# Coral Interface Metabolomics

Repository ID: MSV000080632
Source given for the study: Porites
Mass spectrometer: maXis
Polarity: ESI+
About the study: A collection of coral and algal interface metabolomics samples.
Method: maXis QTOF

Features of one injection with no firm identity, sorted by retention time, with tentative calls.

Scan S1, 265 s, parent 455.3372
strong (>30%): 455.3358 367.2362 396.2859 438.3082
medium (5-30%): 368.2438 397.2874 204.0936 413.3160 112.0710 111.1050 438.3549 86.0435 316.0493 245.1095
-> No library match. No confident formula.

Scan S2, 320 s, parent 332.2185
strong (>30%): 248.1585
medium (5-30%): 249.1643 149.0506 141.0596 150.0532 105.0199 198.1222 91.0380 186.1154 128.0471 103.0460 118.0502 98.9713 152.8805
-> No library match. No confident formula. Small ions: 118.0502 C4H8NO3+.

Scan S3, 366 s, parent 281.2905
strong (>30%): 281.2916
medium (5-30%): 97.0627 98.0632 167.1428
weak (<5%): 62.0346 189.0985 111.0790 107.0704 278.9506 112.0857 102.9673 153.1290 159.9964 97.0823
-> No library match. No confident formula.

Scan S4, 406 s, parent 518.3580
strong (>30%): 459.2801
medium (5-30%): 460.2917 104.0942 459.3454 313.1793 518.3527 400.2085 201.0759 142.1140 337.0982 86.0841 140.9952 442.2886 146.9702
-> Ion formula probably C25H54NNaO6P+. The call may need more than this one scan.

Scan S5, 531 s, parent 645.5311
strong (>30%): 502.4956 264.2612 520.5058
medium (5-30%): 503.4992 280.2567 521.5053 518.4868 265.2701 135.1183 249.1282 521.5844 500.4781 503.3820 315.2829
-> C36H74N2O5P+; most likely C36H73N2O5P as [M+H]+. No structure assigned.
